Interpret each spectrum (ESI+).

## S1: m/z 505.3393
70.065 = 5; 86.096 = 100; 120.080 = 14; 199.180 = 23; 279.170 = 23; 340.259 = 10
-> Ion formula probably C27H45N4O5+. Estimated probability 0.51. Observed at 470 s.
Peak formulas, by exact mass: m/z 340.259 C18H34N3O3+ (C9H11NO2 lost); m/z 279.170 C15H23N2O3+; m/z 199.180 C11H23N2O+; m/z 120.080 C8H10N+; m/z 86.096 C5H12N+; m/z 70.065 C4H8N+

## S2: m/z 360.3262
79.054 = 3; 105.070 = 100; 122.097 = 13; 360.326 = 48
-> Tentatively C16 0 N-Acyl 2-phenylethylamine, CCCCCCCCCCCCCCCC(=O)NCCc1ccccc1 or a related isomer (C24H41NO, [M+H]+). Estimated probability 0.59. Observed at 1084 s.
Peak formulas, by exact mass: m/z 360.326 C24H42NO+ precursor; m/z 122.097 C8H12N+; m/z 105.070 C8H9+
Chance of each structure for C24H41NO [M+H]+: C16 0 N-Acyl 2-phenylethylamine, CCCCCCCCCCCCCCCC(=O)NCCc1ccccc1: 22%; something else: 78%

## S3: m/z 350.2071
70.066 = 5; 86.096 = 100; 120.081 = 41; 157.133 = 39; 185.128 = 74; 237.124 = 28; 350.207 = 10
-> Likely Ile-Ala-Phe, CCC(C)C(N)C(=O)NC(C)C(=O)NC(Cc1ccccc1)C(=O)O or a close isomer (C18H27N3O4, [M+H]+). Class: Polypeptides. Estimated probability 0.72. Observed at 344 s.
Peak formulas, by exact mass: m/z 350.207 C18H28N3O4+ precursor; m/z 237.124 C12H17N2O3+ (C6H11NO lost); m/z 185.128 C9H17N2O2+ (C9H11NO2 lost); m/z 157.133 C8H17N2O+ (C10H11NO3 lost); m/z 120.081 C8H10N+; m/z 86.096 C5H12N+; m/z 70.066 C4H8N+
Chance of each structure for C18H27N3O4 [M+H]+: Ile-Ala-Phe, CCC(C)C(N)C(=O)NC(C)C(=O)NC(Cc1ccccc1)C(=O)O: 72%; Leu-Ala-Phe, CC(C)CC(N)C(=O)NC(C)C(=O)NC(Cc1ccccc1)C(=O)O: 6%; something else: 22%

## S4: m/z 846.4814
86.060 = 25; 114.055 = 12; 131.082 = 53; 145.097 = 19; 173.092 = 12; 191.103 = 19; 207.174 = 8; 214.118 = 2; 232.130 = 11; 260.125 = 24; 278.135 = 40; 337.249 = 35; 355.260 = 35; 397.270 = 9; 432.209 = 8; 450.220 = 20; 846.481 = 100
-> Ion formula probably C38H68N7O14+. Estimated probability 0.59. Observed at 599 s.
Peak formulas, by exact mass: m/z 846.481 C38H68N7O14+ precursor; m/z 337.249 C19H33N2O3+; m/z 207.174 C14H23O+; m/z 173.092 C7H13N2O3+; m/z 145.097 C6H13N2O2+; m/z 131.082 C5H11N2O2+; m/z 114.055 C5H8NO2+; m/z 86.060 C4H8NO+

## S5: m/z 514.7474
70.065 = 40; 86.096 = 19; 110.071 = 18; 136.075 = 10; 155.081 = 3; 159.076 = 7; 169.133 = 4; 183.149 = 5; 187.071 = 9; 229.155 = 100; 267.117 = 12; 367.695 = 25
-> Low-mass fragments fit 159.076 C6H11N2O3+, 86.096 C5H12N+, 70.065 C4H8N+. Commonly read as 86.096 (leucine or isoleucine immonium), 70.065 (proline immonium), though other structures fit. Observed at 329 s.

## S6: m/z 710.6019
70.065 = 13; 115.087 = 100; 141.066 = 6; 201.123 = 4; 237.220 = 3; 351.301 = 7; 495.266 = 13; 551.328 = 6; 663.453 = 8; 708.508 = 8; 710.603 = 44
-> Ion formula probably C41H80N3O6+. Estimated probability 0.60. Observed at 1399 s.
Peak formulas, by exact mass: m/z 710.603 C41H80N3O6+ precursor; m/z 351.301 C21H39N2O2+; m/z 201.123 C9H17N2O3+; m/z 141.066 C6H9N2O2+; m/z 115.087 C5H11N2O+; m/z 70.065 C4H8N+

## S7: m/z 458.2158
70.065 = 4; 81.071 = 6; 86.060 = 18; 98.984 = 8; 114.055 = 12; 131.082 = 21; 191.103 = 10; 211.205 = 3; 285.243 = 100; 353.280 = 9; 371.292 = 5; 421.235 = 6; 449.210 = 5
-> Low-mass fragments fit 114.055 C5H8NO2+, 86.060 C4H8NO+, 81.071 C6H9+. Observed at 677 s.

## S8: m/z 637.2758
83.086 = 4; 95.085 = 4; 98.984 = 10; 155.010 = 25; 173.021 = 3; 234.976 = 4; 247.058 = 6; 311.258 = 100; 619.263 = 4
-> Ranked ion formulas (unconfirmed): C37H42NaO8+, score 0.21. Observed at 648 s.

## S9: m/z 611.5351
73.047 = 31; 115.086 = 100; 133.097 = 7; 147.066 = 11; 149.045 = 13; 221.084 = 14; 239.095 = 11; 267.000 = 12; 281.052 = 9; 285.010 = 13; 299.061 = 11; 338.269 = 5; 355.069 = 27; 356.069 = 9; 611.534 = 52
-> Likely formula C36H70N2O5 ([M+H]+, ion C36H71N2O5+). Class: Carboxylic acids and derivatives. This scan alone may not settle the call. Estimated probability 0.93. Observed at 1368 s.
Peak formulas, by exact mass: m/z 611.534 C36H71N2O5+ precursor; m/z 338.269 C20H36NO3+; m/z 149.045 C5H9O5+; m/z 147.066 C6H11O4+; m/z 133.097 C5H13N2O2+; m/z 115.086 C5H11N2O+
Chance of each structure for C36H70N2O5 [M+H]+: CCCCCCCCCCCCCCCC(=O)OC(CCCCCCC)CCCCCCC(=O)NC(CCCN)C(=O)O: 8%; CCCCCCCCCCCCCCCC(=O)OC(CCCCCCCCCCCC)CC(=O)NC(CCCN)C(=O)O (in silico): 6%; something else: 86%

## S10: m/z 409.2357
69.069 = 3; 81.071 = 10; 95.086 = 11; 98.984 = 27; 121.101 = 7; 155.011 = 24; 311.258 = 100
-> A weak lead: LPA 16:1, C19H37O7P, [M+H]+. Estimated probability 0.54. Observed at 725 s.
Peak formulas, by exact mass: m/z 311.258 C19H35O3+ (H3PO4 lost); m/z 155.011 C3H8O5P+; m/z 121.101 C9H13+; m/z 98.984 H4O4P+; m/z 95.086 C7H11+; m/z 81.071 C6H9+

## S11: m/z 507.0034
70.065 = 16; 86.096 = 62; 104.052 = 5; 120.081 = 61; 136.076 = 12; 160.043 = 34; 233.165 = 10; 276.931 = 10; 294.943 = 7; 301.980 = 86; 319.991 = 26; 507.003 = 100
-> Low-mass fragments fit 120.081 C8H10N+, 86.096 C5H12N+, 70.065 C4H8N+. Commonly read as 120.081 (phenylalanine immonium), 86.096 (leucine or isoleucine immonium), 70.065 (proline immonium), though other structures fit. Observed at 413 s.

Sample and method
Organism: Vibrio
Instrument: impact II
Sample: medium: agar; extract: Wet; strain: Ofav2-48
Data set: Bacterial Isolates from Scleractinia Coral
